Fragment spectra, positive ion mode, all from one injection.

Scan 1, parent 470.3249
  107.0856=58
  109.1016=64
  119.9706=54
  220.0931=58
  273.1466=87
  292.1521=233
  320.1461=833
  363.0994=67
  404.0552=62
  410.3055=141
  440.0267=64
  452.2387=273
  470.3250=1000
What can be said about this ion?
Ion formula probably C29H44NO4+. This scan alone may not settle the call. RT = 4.8 min

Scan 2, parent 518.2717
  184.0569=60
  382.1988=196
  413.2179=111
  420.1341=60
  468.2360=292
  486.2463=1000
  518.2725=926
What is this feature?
Ion formula probably C26H41NNaO8+. RT = 4.8 min.
Annotated peaks: 382.1988 = C21H29NNaO4+; 413.2179 = C21H33O8+; 486.2463 = C25H37NNaO7+ (loss of CH4O); 518.2725 = precursor

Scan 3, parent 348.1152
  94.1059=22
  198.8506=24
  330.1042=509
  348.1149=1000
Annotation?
Ion formula probably C17H16F2N3O3+. This scan alone may not settle the call. RT = 3.0 min.
Annotated peaks: 330.1042 = C17H14F2N3O2+ (loss of H2O); 348.1149 = precursor

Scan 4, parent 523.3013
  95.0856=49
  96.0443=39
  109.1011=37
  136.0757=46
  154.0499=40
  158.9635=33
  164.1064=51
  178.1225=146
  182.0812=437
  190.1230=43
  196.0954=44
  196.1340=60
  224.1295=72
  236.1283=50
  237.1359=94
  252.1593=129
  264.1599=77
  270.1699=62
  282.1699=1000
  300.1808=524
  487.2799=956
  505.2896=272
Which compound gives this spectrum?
Ion formula probably C27H43N2O8+. RT = 3.9 min.
Annotated peaks: 95.0856 = C7H11+; 136.0757 = C8H10NO+; 154.0499 = C7H8NO3+; 164.1064 = C10H14NO+; 178.1225 = C11H16NO+; 182.0812 = C9H12NO3+; 190.1230 = C12H16NO+; 196.1340 = C11H18NO2+; 236.1283 = C13H18NO3+; 252.1593 = C14H22NO3+; 264.1599 = C15H22NO3+; 270.1699 = C14H24NO4+; 282.1699 = C15H24NO4+; 300.1808 = C15H26NO5+; 487.2799 = C27H39N2O6+ (loss of 2 H2O); 505.2896 = C27H41N2O7+ (loss of H2O)

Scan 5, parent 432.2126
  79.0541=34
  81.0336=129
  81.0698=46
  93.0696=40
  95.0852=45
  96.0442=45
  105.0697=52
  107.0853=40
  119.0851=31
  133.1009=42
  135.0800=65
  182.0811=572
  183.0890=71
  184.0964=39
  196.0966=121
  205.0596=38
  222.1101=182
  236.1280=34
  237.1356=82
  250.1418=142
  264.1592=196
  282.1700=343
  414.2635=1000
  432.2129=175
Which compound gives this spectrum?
Fragments with one fitting formula: 135.0800 C9H11O+, 105.0697 C8H9+, 81.0336 C5H5O+. RT = 4.7 min

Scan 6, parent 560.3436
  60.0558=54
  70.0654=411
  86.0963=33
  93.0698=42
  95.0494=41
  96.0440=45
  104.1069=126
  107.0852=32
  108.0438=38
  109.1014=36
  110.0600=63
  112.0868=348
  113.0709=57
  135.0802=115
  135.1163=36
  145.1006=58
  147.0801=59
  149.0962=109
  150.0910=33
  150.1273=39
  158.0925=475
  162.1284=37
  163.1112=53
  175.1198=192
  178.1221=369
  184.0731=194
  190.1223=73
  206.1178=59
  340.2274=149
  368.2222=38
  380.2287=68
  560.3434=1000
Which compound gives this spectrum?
Fragments with one fitting formula: 158.0925 C6H12N3O2+, 150.1273 C10H16N+, 150.0910 C9H12NO+, 149.0962 C10H13O+, 147.0801 C10H11O+, 135.0802 C9H11O+, 113.0709 C5H9N2O+, 112.0868 C5H10N3+, 110.0600 C6H8NO+, 109.1014 C8H13+, 107.0852 C8H11+, 104.1069 C5H14NO+, 96.0440 C5H6NO+, 95.0494 C6H7O+, 93.0698 C7H9+, 86.0963 C5H12N+, 70.0654 C4H8N+. Possible markers: 104.1069 (choline), 70.0654 (proline immonium). Candidate ion formulas, none certain: C29H46N5O6+ 0.17. RT = 4.7 min

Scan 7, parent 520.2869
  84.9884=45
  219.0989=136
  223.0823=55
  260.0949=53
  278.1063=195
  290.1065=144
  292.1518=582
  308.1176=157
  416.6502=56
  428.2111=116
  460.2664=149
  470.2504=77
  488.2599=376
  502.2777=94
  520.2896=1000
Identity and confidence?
Losses from the precursor: H2O to 502.2777, CH4O to 488.2599, C2H4O2 to 460.2664. RT = 4.0 min

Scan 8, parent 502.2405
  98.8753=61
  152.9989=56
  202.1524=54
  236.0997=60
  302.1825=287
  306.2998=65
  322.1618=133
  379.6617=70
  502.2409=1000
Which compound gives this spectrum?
Ion formula C25H37NNaO8+; adduct and structure open. Another ion of the same compound would help confirm this. RT = 3.9 min

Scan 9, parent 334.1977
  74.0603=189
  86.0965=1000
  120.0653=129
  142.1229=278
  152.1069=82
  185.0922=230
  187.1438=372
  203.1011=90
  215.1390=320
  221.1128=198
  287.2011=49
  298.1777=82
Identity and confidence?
Tentatively Thr-Thr-Ile, CCC(C)C(NC(=O)C(NC(=O)C(N)C(C)O)C(C)O)C(=O)O or a related isomer (C14H27N3O6, [M+H]+). Class: Polypeptides. RT = 0.5 min.
Annotated peaks: 74.0603 = C3H8NO+; 86.0965 = C5H12N+; 120.0653 = C4H10NO3+; 142.1229 = C8H16NO+; 152.1069 = C9H14NO+; 185.0922 = C8H13N2O3+; 187.1438 = C9H19N2O2+; 215.1390 = C10H19N2O3+; 221.1128 = C8H17N2O5+

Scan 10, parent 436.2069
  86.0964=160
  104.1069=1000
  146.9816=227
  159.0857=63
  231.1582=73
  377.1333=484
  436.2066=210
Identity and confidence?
A weak lead: LPC 9:0;O, C17H36NO8P, [M+Na]+. RT = 2.7 min.
Annotated peaks: 86.0964 = C5H12N+; 104.1069 = C5H14NO+; 146.9816 = C2H5NaO4P+; 231.1582 = C12H23O4+; 377.1333 = C14H27NaO8P+ (loss of C3H9N); 436.2066 = precursor

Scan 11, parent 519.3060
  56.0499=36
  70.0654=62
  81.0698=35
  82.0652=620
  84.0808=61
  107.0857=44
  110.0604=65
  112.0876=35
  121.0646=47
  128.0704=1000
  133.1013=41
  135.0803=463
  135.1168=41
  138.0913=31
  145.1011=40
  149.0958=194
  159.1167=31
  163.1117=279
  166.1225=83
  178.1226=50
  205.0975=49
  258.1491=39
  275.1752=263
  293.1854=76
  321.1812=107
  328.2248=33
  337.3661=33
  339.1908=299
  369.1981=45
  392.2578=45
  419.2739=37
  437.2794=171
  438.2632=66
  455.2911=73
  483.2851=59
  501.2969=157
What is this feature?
C28H43N2O7+; most likely C28H42N2O7 as [M+H]+. No structure assigned. RT = 4.6 min.
Annotated peaks: 70.0654 = C4H8N+; 82.0652 = C5H8N+; 84.0808 = C5H10N+; 107.0857 = C8H11+; 110.0604 = C6H8NO+; 121.0646 = C8H9O+; 128.0704 = C6H10NO2+; 135.0803 = C9H11O+; 149.0958 = C10H13O+; 163.1117 = C11H15O+; 166.1225 = C10H16NO+; 178.1226 = C11H16NO+; 205.0975 = C11H13N2O2+; 275.1752 = C16H23N2O2+; 293.1854 = C16H25N2O3+; 321.1812 = C17H25N2O4+; 339.1908 = C17H27N2O5+; 392.2578 = C26H34NO2+; 437.2794 = C27H37N2O3+ (loss of CH6O4); 438.2632 = C27H36NO4+ (loss of CH7NO3); 455.2911 = C27H39N2O4+ (loss of CH2O2 + H2O); 483.2851 = C28H39N2O5+ (loss of 2 H2O); 501.2969 = C28H41N2O6+ (loss of H2O)

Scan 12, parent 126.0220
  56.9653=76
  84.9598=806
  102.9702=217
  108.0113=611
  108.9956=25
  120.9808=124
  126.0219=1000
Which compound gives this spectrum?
Ion formula C2H8NO3S+; adduct and structure open. RT = 3.1 min

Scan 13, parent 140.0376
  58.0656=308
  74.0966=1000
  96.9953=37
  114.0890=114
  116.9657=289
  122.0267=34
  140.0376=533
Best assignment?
Ion formula C3H10NO3S+; adduct and structure open. RT = 2.9 min

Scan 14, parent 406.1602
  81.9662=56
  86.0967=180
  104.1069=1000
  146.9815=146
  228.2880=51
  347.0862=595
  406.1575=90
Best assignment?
A weak lead: LPC 7:1;O, C15H30NO8P, [M+Na]+. RT = 1.0 min.
Annotated peaks: 86.0967 = C5H12N+; 104.1069 = C5H14NO+; 146.9815 = C2H5NaO4P+; 347.0862 = C12H21NaO8P+ (loss of C3H9N); 406.1575 = precursor

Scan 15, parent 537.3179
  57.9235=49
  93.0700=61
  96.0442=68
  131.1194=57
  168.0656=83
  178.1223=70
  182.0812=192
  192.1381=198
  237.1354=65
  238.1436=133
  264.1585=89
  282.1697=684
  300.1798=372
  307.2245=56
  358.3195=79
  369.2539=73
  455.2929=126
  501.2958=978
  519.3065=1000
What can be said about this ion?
Losses from the precursor: H2O to 519.3065, 2 H2O to 501.2958. Fragments with one fitting formula: 168.0656 C8H10NO3+, 96.0442 C5H6NO+, 93.0700 C7H9+. Candidate ion formulas, none certain: C28H45N2O8+ 0.47. RT = 4.0 min

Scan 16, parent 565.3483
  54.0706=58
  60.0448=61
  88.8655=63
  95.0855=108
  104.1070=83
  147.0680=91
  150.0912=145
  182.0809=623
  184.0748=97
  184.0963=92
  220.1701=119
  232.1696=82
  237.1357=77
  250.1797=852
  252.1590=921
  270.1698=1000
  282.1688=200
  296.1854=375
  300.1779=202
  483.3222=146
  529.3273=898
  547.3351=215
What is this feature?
C30H49N2O8+; most likely C30H48N2O8 as [M+H]+. No structure assigned. RT = 4.5 min.
Annotated peaks: 60.0448 = C2H6NO+; 95.0855 = C7H11+; 104.1070 = C5H14NO+; 150.0912 = C9H12NO+; 182.0809 = C9H12NO3+; 184.0748 = C12H10NO+; 184.0963 = C9H14NO3+; 220.1701 = C14H22NO+; 232.1696 = C15H22NO+; 250.1797 = C15H24NO2+; 252.1590 = C14H22NO3+; 270.1698 = C14H24NO4+; 296.1854 = C16H26NO4+; 483.3222 = C29H43N2O4+ (loss of CH6O4); 529.3273 = C30H45N2O6+ (loss of 2 H2O)

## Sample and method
Source given for the study: environmental samples
Mass spectrometer: Q Exactive
Preparation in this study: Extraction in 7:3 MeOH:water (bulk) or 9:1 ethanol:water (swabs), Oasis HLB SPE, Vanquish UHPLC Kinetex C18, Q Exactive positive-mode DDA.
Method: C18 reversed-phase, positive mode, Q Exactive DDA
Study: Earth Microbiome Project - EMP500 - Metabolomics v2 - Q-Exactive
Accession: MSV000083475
